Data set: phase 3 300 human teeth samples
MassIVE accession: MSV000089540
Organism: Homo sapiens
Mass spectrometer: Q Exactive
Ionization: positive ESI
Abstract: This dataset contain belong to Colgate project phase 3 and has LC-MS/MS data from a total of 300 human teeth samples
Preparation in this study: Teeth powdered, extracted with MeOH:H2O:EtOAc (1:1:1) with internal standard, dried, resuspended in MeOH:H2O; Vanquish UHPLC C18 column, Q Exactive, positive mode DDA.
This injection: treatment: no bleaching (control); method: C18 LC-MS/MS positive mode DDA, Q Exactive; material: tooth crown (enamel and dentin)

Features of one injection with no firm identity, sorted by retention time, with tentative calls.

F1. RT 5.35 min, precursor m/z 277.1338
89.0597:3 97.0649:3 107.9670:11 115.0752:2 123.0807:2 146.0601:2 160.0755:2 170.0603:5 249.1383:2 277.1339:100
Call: Precursor loses CO to 249.1383. Small ions: 146.0601 C9H8NO+, 123.0807 C8H11O+, 97.0649 C6H9O+.

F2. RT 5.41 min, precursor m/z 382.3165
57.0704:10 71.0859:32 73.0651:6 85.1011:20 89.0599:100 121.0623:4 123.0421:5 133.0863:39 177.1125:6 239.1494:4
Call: Tentatively 3,6,9,12,15-Pentaoxatetracosan-1-ol, CCCCCCCCCOCCOCCOCCOCCOCCO or a related isomer (C19H40O6, [M+NH4]+). Class: Organooxygen compounds. Confidence 0.51.
Candidates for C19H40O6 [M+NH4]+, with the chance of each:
  0.37 3,6,9,12,15-Pentaoxatetracosan-1-ol, CCCCCCCCCOCCOCCOCCOCCOCCO
  0.07 CCC(C)CCCCCOCCOCCOCCOCCOCCO
  0.07 CCCCCCC(C)COCCOCCOCCOCCOCCO
  0.05 CCCC(C)CCCCOCCOCCOCCOCCOCCO
  0.05 CCCCCC(C)CCOCCOCCOCCOCCOCCO
  0.39 not listed
Assigned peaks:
  57.0704 = C4H9+
  71.0859 = C5H11+
  73.0651 = C4H9O+
  85.1011 = C6H13+
  89.0599 = C4H9O2+
  133.0863 = C6H13O3+
  177.1125 = C8H17O4+

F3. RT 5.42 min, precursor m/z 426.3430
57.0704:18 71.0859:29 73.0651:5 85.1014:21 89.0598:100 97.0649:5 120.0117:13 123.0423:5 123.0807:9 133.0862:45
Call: Tentatively CCCCCCCCCOCCOCCOCCOCCOCCOCCO or a related isomer (C21H44O7, [M+NH4]+). Class: Organooxygen compounds. Confidence 0.51.
Candidates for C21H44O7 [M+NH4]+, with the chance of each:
  0.37 CCCCCCCCCOCCOCCOCCOCCOCCOCCO
  0.04 CC(C)CCCCCCOCCOCCOCCOCCOCCOCCO (in silico)
  0.59 not listed
Assigned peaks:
  57.0704 = C4H9+
  71.0859 = C5H11+
  73.0651 = C4H9O+
  85.1014 = C6H13+
  89.0598 = C4H9O2+
  97.0649 = C6H9O+
  123.0807 = C8H11O+
  133.0862 = C6H13O3+

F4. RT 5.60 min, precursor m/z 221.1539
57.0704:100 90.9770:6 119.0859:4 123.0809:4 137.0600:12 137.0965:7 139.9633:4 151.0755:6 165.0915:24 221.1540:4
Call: [M+H]+ of C14H20O2, probably 2,6-Di-tert-butyl-1,4-benzoquinone, CC(C)(C)C1=CC(=O)C=C(C(C)(C)C)C1=O. Class: Prenol lipids. Confidence 0.80.
Candidates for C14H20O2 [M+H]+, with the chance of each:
  0.80 2,6-Di-tert-butyl-1,4-benzoquinone, CC(C)(C)C1=CC(=O)C=C(C(C)(C)C)C1=O
  0.08 CC(C)(C)C1=CC(=O)C(C(C)(C)C)=CC1=O
  0.12 not listed
Assigned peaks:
  57.0704 = C4H9+ (*C(C)(C)C)
  119.0859 = C9H11+
  137.0600 = C8H9O2+
  137.0965 = C9H13O+
  151.0755 = C9H11O2+
  165.0915 = C10H13O2+ (*C1=CC(=O)C=C(C(C)(C)C)C1=O)
  221.1540 = C14H21O2+ precursor

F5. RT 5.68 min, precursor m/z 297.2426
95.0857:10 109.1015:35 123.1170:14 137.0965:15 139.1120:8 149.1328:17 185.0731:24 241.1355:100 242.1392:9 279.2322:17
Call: C18H33O3+; most likely C18H32O3 as [M+H]+. No structure assigned. Much of the strong signal is not assigned to this ion.

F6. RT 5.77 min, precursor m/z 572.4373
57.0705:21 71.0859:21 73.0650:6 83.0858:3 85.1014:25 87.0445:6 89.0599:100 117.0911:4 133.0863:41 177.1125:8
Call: Tentatively CCCCCCCCCCOCCOCCOCCOCCOCCOCCOCCOCCOCCO or a related isomer (C28H58O10, [M+NH4]+). Class: Organooxygen compounds. Confidence 0.54.
Candidates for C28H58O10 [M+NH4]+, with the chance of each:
  0.54 CCCCCCCCCCOCCOCCOCCOCCOCCOCCOCCOCCOCCO
  0.04 CC(C)CCCCCCCOCCOCCOCCOCCOCCOCCOCCOCCOCCO
  0.42 not listed
Assigned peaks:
  57.0705 = C4H9+
  71.0859 = C5H11+
  73.0650 = C4H9O+
  85.1014 = C6H13+
  87.0445 = C4H7O2+
  89.0599 = C4H9O2+
  133.0863 = C6H13O3+
  177.1125 = C8H17O4+

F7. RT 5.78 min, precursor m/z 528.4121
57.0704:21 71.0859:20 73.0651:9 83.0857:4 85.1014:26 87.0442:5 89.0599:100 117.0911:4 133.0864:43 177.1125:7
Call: [M+NH4]+ of C26H54O9; probably CCCCCCCCCCOCCOCCOCCOCCOCCOCCOCCOCCO or a near isomer. Class: Organooxygen compounds. Confidence 0.71.
Candidates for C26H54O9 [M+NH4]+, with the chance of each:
  0.71 CCCCCCCCCCOCCOCCOCCOCCOCCOCCOCCOCCO
  0.29 not listed
Assigned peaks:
  57.0704 = C4H9+
  71.0859 = C5H11+
  73.0651 = C4H9O+
  83.0857 = C6H11+
  85.1014 = C6H13+
  87.0442 = C4H7O2+
  89.0599 = C4H9O2+
  117.0911 = C6H13O2+
  133.0864 = C6H13O3+
  177.1125 = C8H17O4+

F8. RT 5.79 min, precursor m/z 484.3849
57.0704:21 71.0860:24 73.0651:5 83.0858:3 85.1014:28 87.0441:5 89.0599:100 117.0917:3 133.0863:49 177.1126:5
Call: Tentatively CCCCCCCCCCOCCOCCOCCOCCOCCOCCOCCO or a related isomer (C24H50O8, [M+NH4]+). Class: Organooxygen compounds. Confidence 0.66.
Candidates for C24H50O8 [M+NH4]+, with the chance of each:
  0.66 CCCCCCCCCCOCCOCCOCCOCCOCCOCCOCCO
  0.34 not listed
Assigned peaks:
  57.0704 = C4H9+
  71.0860 = C5H11+
  73.0651 = C4H9O+
  85.1014 = C6H13+
  87.0441 = C4H7O2+
  89.0599 = C4H9O2+
  133.0863 = C6H13O3+
  177.1126 = C8H17O4+

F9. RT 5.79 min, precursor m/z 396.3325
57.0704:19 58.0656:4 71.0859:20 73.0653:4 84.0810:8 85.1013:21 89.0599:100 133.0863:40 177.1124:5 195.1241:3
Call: Tentatively 2-[2-[2-[2-(2-decoxyethoxy)ethoxy]ethoxy]ethoxy]ethanol, CCCCCCCCCCOCCOCCOCCOCCOCCO or a related isomer (C20H42O6, [M+NH4]+). Class: Organooxygen compounds. Confidence 0.51.
Candidates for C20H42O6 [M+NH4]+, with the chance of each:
  0.51 2-[2-[2-[2-(2-decoxyethoxy)ethoxy]ethoxy]ethoxy]ethanol, CCCCCCCCCCOCCOCCOCCOCCOCCO
  0.06 CCCCC(C)CCCCOCCOCCOCCOCCOCCO
  0.05 CCCCCCC(C)CCOCCOCCOCCOCCOCCO
  0.04 CC(C)CCCCCCCOCCOCCOCCOCCOCCO
  0.04 CCCCCC(C)CCCOCCOCCOCCOCCOCCO
  0.30 not listed
Assigned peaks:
  57.0704 = C4H9+
  71.0859 = C5H11+
  85.1013 = C6H13+
  89.0599 = C4H9O2+
  133.0863 = C6H13O3+
  177.1124 = C8H17O4+

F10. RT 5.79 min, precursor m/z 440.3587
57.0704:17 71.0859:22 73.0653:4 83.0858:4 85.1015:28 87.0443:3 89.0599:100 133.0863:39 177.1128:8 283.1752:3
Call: Tentatively CCCCCCCCCCOCCOCCOCCOCCOCCOCCO or a related isomer (C22H46O7, [M+NH4]+). Class: Organooxygen compounds. Confidence 0.63.
Candidates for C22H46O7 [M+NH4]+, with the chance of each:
  0.63 CCCCCCCCCCOCCOCCOCCOCCOCCOCCO
  0.06 CC(C)CCCCCCCOCCOCCOCCOCCOCCOCCO
  0.31 not listed
Assigned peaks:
  57.0704 = C4H9+
  71.0859 = C5H11+
  73.0653 = C4H9O+
  85.1015 = C6H13+
  89.0599 = C4H9O2+
  133.0863 = C6H13O3+
  177.1128 = C8H17O4+

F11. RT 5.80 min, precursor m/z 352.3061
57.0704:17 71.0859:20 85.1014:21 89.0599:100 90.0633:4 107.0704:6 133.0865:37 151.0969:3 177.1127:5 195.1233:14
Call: Tentatively 2-[2-[2-(2-decoxyethoxy)ethoxy]ethoxy]ethanol, CCCCCCCCCCOCCOCCOCCOCCO or a related isomer (C18H38O5, [M+NH4]+). Class: Organooxygen compounds. Confidence 0.58.
Candidates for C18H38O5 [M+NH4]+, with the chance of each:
  0.58 2-[2-[2-(2-decoxyethoxy)ethoxy]ethoxy]ethanol, CCCCCCCCCCOCCOCCOCCOCCO
  0.08 2-[2-[2-[2-(8-methylnonoxy)ethoxy]ethoxy]ethoxy]ethanol, CC(C)CCCCCCCOCCOCCOCCOCCO
  0.34 not listed
Assigned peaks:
  57.0704 = C4H9+
  71.0859 = C5H11+
  85.1014 = C6H13+
  107.0704 = C4H11O3+
  195.1233 = C8H19O5+

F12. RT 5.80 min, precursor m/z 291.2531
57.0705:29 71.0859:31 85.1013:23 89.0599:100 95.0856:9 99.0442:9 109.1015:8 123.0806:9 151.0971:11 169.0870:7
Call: Tentatively 2-[2-(2-decoxyethoxy)ethoxy]ethanol, CCCCCCCCCCOCCOCCOCCO or a related isomer (C16H34O4, [M+H]+). Class: Organooxygen compounds. Confidence 0.51.
Candidates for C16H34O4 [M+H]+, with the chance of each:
  0.43 2-[2-(2-decoxyethoxy)ethoxy]ethanol, CCCCCCCCCCOCCOCCOCCO
  0.57 not listed
Assigned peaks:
  57.0705 = C4H9+
  71.0859 = C5H11+
  85.1013 = C6H13+
  95.0856 = C7H11+
  99.0442 = C5H7O2+
  109.1015 = C8H13+
  123.0806 = C8H11O+
  151.0971 = C6H15O4+

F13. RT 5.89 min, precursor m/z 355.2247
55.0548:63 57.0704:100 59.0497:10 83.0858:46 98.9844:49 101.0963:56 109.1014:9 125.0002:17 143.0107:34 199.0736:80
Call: C16H36O6P+; most likely C16H35O6P as [M+H]+. No structure assigned. Confidence 0.88.
Candidates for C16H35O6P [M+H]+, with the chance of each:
  0.21 CCCCOCCOP(=O)(OCCCC)OCCOCCCC (in silico)
  0.79 not listed
Assigned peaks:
  55.0548 = C4H7+
  57.0704 = C4H9+
  59.0497 = C3H7O+
  83.0858 = C6H11+
  98.9844 = H4O4P+
  101.0963 = C6H13O+
  109.1014 = C8H13+
  125.0002 = C2H6O4P+
  143.0107 = C2H8O5P+
  199.0736 = C6H16O5P+

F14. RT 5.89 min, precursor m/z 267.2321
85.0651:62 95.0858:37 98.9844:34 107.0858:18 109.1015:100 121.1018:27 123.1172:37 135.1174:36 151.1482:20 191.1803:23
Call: C17H31O2+; most likely C17H30O2 as [M+H]+. No structure assigned. Confidence 0.78.
Assigned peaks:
  85.0651 = C5H9O+
  95.0858 = C7H11+
  107.0858 = C8H11+
  109.1015 = C8H13+
  121.1018 = C9H13+
  123.1172 = C9H15+
  135.1174 = C10H15+
  151.1482 = C11H19+
  191.1803 = C14H23+

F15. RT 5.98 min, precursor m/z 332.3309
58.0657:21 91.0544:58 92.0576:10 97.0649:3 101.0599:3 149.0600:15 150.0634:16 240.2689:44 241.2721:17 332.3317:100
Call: The ion is C23H42N+. Class: Benzene and substituted derivatives. A better scan would help confirm this. Confidence 0.98.
Assigned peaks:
  58.0657 = C3H8N+
  91.0544 = C7H7+
  240.2689 = C16H34N+
  332.3317 = C23H42N+ precursor

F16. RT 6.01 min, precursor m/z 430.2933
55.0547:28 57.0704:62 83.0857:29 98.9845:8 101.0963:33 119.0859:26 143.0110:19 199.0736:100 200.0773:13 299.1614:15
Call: Best ion formula, uncertain: C19H45NO7P+. Confidence 0.61.
Assigned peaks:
  55.0547 = C4H7+
  57.0704 = C4H9+
  83.0857 = C6H11+
  98.9845 = H4O4P+
  101.0963 = C6H13O+
  119.0859 = C9H11+
  143.0110 = C2H8O5P+
  199.0736 = C6H16O5P+

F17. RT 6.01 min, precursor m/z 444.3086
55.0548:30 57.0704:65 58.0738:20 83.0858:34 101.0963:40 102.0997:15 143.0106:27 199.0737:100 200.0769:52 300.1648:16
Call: C20H47NO7P+; most likely C20H43O7P as [M+NH4]+. No structure assigned. Confidence 0.80.
Assigned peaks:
  55.0548 = C4H7+
  57.0704 = C4H9+
  83.0858 = C6H11+
  101.0963 = C6H13O+
  143.0106 = C2H8O5P+
  199.0737 = C6H16O5P+

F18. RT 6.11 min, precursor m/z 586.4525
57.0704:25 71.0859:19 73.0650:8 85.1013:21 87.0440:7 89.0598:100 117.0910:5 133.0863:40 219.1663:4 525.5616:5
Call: Tentatively CCCCCCCCCCCOCCOCCOCCOCCOCCOCCOCCOCCOCCO or a related isomer (C29H60O10, [M+NH4]+). Class: Organooxygen compounds. Confidence 0.52.
Candidates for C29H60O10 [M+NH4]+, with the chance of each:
  0.52 CCCCCCCCCCCOCCOCCOCCOCCOCCOCCOCCOCCOCCO
  0.48 not listed
Assigned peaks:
  57.0704 = C4H9+
  71.0859 = C5H11+
  73.0650 = C4H9O+
  85.1013 = C6H13+
  87.0440 = C4H7O2+
  89.0598 = C4H9O2+
  117.0910 = C6H13O2+
  133.0863 = C6H13O3+

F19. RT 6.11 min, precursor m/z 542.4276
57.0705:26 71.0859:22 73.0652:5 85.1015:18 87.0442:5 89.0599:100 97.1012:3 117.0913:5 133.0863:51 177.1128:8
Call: Tentatively CCCCCCCCCCCOCCOCCOCCOCCOCCOCCOCCOCCO or a related isomer (C27H56O9, [M+NH4]+). Class: Organooxygen compounds. Confidence 0.61.
Candidates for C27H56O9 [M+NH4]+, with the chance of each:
  0.61 CCCCCCCCCCCOCCOCCOCCOCCOCCOCCOCCOCCO
  0.39 not listed
Assigned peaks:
  57.0705 = C4H9+
  71.0859 = C5H11+
  73.0652 = C4H9O+
  85.1015 = C6H13+
  87.0442 = C4H7O2+
  89.0599 = C4H9O2+
  117.0913 = C6H13O2+
  133.0863 = C6H13O3+
  177.1128 = C8H17O4+

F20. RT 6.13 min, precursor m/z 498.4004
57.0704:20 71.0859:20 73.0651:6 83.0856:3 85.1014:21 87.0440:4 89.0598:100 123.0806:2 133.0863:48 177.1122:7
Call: Tentatively CCCCCCCCCCCOCCOCCOCCOCCOCCOCCOCCO or a related isomer (C25H52O8, [M+NH4]+). Class: Organooxygen compounds. Confidence 0.69.
Candidates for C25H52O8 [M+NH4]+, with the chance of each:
  0.69 CCCCCCCCCCCOCCOCCOCCOCCOCCOCCOCCO
  0.31 not listed
Assigned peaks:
  57.0704 = C4H9+
  71.0859 = C5H11+
  73.0651 = C4H9O+
  85.1014 = C6H13+
  89.0598 = C4H9O2+
  133.0863 = C6H13O3+
  177.1122 = C8H17O4+

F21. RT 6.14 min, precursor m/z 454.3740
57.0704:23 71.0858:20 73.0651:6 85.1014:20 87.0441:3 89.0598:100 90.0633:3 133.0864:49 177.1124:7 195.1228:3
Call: Tentatively CCCCCCCCCCCOCCOCCOCCOCCOCCOCCO or a related isomer (C23H48O7, [M+NH4]+). Class: Organooxygen compounds. Confidence 0.66.
Candidates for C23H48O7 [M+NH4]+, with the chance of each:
  0.66 CCCCCCCCCCCOCCOCCOCCOCCOCCOCCO
  0.34 not listed
Assigned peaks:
  57.0704 = C4H9+
  71.0858 = C5H11+
  73.0651 = C4H9O+
  85.1014 = C6H13+
  89.0598 = C4H9O2+
  133.0864 = C6H13O3+
  177.1124 = C8H17O4+

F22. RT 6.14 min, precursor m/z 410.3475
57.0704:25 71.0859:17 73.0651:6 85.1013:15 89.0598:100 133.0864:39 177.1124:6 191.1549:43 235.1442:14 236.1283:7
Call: Tentatively 2-[2-[2-[2-(2-undecoxyethoxy)ethoxy]ethoxy]ethoxy]ethanol, CCCCCCCCCCCOCCOCCOCCOCCOCCO or a related isomer (C21H44O6, [M+NH4]+). Class: Organooxygen compounds. Confidence 0.54.
Candidates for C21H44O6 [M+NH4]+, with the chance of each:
  0.54 2-[2-[2-[2-(2-undecoxyethoxy)ethoxy]ethoxy]ethoxy]ethanol, CCCCCCCCCCCOCCOCCOCCOCCOCCO
  0.06 CC(C)CCCCCCCCOCCOCCOCCOCCOCCO
  0.05 CCCCCCCC(C)CCOCCOCCOCCOCCOCCO
  0.05 CCC(C)CCCCCCCOCCOCCOCCOCCOCCO
  0.30 not listed
Assigned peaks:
  57.0704 = C4H9+
  71.0859 = C5H11+
  73.0651 = C4H9O+
  85.1013 = C6H13+

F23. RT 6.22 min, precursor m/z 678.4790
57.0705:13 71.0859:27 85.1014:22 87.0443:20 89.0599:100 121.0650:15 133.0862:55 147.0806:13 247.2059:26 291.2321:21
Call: Tentatively CCCCCCCCCc1ccc(OCCOCCOCCOCCOCCOCCOCCOCCOCCOCCO)cc1 or a related isomer (C35H64O11, [M+NH4]+). Confidence 0.52.
Candidates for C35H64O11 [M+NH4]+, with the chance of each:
  0.17 CCCCCCCCCc1ccc(OCCOCCOCCOCCOCCOCCOCCOCCOCCOCCO)cc1
  0.14 CCCCCCC(C)(C)c1ccc(OCCOCCOCCOCCOCCOCCOCCOCCOCCOCCO)cc1
  0.06 CC(C)CC(C)CC(C)c1ccc(OCCOCCOCCOCCOCCOCCOCCOCCOCCOCCO)cc1
  0.63 not listed
Assigned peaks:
  57.0705 = C4H9+
  71.0859 = C5H11+
  85.1014 = C6H13+
  87.0443 = C4H7O2+
  89.0599 = C4H9O2+
  121.0650 = C8H9O+
  133.0862 = C6H13O3+
  147.0806 = C10H11O+
  247.2059 = C17H27O+
  291.2321 = C19H31O2+

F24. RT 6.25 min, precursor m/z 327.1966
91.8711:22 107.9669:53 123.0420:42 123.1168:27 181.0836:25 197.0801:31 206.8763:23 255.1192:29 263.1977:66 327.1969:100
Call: The ion is C16H32NaO3S+. This ion alone may not settle the call.

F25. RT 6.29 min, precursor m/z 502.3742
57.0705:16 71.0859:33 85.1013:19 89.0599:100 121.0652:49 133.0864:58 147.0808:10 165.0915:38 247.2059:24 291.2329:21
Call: Tentatively CCCCCCCCCc1ccc(OCCOCCOCCOCCOCCOCCO)cc1 or a related isomer (C27H48O7, [M+NH4]+). Class: Phenol ethers. Confidence 0.52.
Candidates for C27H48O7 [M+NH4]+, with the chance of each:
  0.41 CCCCCCCCCc1ccc(OCCOCCOCCOCCOCCOCCO)cc1
  0.15 CCCCCCC(C)(C)c1ccc(OCCOCCOCCOCCOCCOCCO)cc1
  0.05 CCCCCCCCCc1ccccc1OCCOCCOCCOCCOCCOCCO
  0.39 not listed
Assigned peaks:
  57.0705 = C4H9+
  71.0859 = C5H11+
  85.1013 = C6H13+
  121.0652 = C8H9O+
  147.0808 = C10H11O+
  165.0915 = C10H13O2+
  247.2059 = C17H27O+

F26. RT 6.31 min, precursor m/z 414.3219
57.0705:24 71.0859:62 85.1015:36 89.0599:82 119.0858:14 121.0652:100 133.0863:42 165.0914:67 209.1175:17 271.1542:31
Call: Tentatively nonoxynol 4, CCCCCCCCCc1ccc(OCCOCCOCCOCCO)cc1 or a related isomer (C23H40O5, [M+NH4]+). Confidence 0.51.
Candidates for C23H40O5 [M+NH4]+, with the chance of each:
  0.30 CCCCCCC(C)(C)c1ccc(OCCOCCOCCOCCO)cc1
  0.15 nonoxynol 4, CCCCCCCCCc1ccc(OCCOCCOCCOCCO)cc1
  0.55 not listed
Assigned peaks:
  57.0705 = C4H9+
  71.0859 = C5H11+
  85.1015 = C6H13+
  119.0858 = C9H11+
  121.0652 = C8H9O+
  165.0914 = C10H13O2+
  209.1175 = C12H17O3+
  271.1542 = C14H23O5+

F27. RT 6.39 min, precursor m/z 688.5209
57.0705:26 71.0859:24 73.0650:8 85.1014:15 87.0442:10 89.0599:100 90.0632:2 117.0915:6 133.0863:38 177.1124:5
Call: Tentatively CCCCCCCCCCCCOCCOCCOCCOCCOCCOCCOCCOCCOCCOCCOCCO or a related isomer (C34H70O12, [M+NH4]+). Class: Organooxygen compounds. Confidence 0.57.
Candidates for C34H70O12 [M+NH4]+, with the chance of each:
  0.57 CCCCCCCCCCCCOCCOCCOCCOCCOCCOCCOCCOCCOCCOCCOCCO
  0.43 not listed
Assigned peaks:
  57.0705 = C4H9+
  71.0859 = C5H11+
  73.0650 = C4H9O+
  85.1014 = C6H13+
  87.0442 = C4H7O2+
  89.0599 = C4H9O2+
  117.0915 = C6H13O2+
  133.0863 = C6H13O3+
  177.1124 = C8H17O4+

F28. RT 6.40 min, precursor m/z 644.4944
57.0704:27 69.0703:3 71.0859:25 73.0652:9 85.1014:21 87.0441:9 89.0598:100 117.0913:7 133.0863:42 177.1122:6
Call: Tentatively CCCCCCCCCCCCOCCOCCOCCOCCOCCOCCOCCOCCOCCOCCO or a related isomer (C32H66O11, [M+NH4]+). Class: Organooxygen compounds. Confidence 0.54.
Candidates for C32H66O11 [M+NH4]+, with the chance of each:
  0.54 CCCCCCCCCCCCOCCOCCOCCOCCOCCOCCOCCOCCOCCOCCO
  0.46 not listed
Assigned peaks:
  57.0704 = C4H9+
  71.0859 = C5H11+
  73.0652 = C4H9O+
  85.1014 = C6H13+
  87.0441 = C4H7O2+
  89.0598 = C4H9O2+
  117.0913 = C6H13O2+
  133.0863 = C6H13O3+
  177.1122 = C8H17O4+

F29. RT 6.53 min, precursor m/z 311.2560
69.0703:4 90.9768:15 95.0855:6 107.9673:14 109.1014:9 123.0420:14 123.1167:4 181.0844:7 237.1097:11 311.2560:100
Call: The ion is C17H36NaO3+. This ion alone may not settle the call.

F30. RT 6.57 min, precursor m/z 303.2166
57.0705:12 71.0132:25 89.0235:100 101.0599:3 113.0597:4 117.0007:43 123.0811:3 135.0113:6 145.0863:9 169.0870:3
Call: Tentatively dibutyl 2-butoxybutanedioate, CCCCOC(=O)CC(OCCCC)C(=O)OCCCC (C16H30O5, [M+H]+). Confidence 0.56.
Candidates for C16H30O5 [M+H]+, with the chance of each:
  0.56 dibutyl 2-butoxybutanedioate, CCCCOC(=O)CC(OCCCC)C(=O)OCCCC
  0.09 bis(2-methylpropyl) 2-(2-methylpropoxy)butanedioate, CC(C)COC(=O)CC(OCC(C)C)C(=O)OCC(C)C
  0.35 not listed
Assigned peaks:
  57.0705 = C4H9+
  71.0132 = C3H3O2+
  89.0235 = C3H5O3+
  145.0863 = C7H13O3+

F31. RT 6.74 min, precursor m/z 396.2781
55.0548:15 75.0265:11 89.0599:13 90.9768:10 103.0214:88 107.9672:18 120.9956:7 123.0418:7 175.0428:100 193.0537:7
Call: Small ions: 89.0599 C4H9O2+, 55.0548 C4H7+. Candidate ion formulas, none certain: C19H42NO5S+ 0.28.

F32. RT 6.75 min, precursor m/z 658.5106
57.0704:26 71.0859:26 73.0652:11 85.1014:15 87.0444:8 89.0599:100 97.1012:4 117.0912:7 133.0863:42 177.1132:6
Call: Tentatively C13-Alcohol-10-ethoxylate, CCCCCCCCCCCCCOCCOCCOCCOCCOCCOCCOCCOCCOCCOCCO or a related isomer (C33H68O11, [M+NH4]+). Class: Organooxygen compounds. Confidence 0.52.
Candidates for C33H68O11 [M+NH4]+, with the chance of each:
  0.38 C13-Alcohol-10-ethoxylate, CCCCCCCCCCCCCOCCOCCOCCOCCOCCOCCOCCOCCOCCOCCO
  0.04 CC(C)CCCCCCCCCCOCCOCCOCCOCCOCCOCCOCCOCCOCCOCCO
  0.58 not listed
Assigned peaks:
  57.0704 = C4H9+
  71.0859 = C5H11+
  73.0652 = C4H9O+
  85.1014 = C6H13+
  87.0444 = C4H7O2+
  89.0599 = C4H9O2+
  117.0912 = C6H13O2+
  133.0863 = C6H13O3+
  177.1132 = C8H17O4+

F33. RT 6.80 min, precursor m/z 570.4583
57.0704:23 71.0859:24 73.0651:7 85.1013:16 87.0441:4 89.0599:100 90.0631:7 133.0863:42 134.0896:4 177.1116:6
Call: Tentatively CCCCCCCCCCCCCOCCOCCOCCOCCOCCOCCOCCOCCO or a related isomer (C29H60O9, [M+NH4]+). Class: Organooxygen compounds. Confidence 0.54.
Candidates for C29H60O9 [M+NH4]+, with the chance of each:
  0.54 CCCCCCCCCCCCCOCCOCCOCCOCCOCCOCCOCCOCCO
  0.05 CC(C)CCCCCCCCCCOCCOCCOCCOCCOCCOCCOCCOCCO
  0.04 CCCCCCCCCCCC(C)OCCOCCOCCOCCOCCOCCOCCOCCO
  0.37 not listed
Assigned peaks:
  57.0704 = C4H9+
  71.0859 = C5H11+
  73.0651 = C4H9O+
  85.1013 = C6H13+
  89.0599 = C4H9O2+
  133.0863 = C6H13O3+
  177.1116 = C8H17O4+

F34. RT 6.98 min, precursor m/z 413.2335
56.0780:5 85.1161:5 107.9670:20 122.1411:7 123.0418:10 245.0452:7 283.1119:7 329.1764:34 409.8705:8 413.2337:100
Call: Unknown.
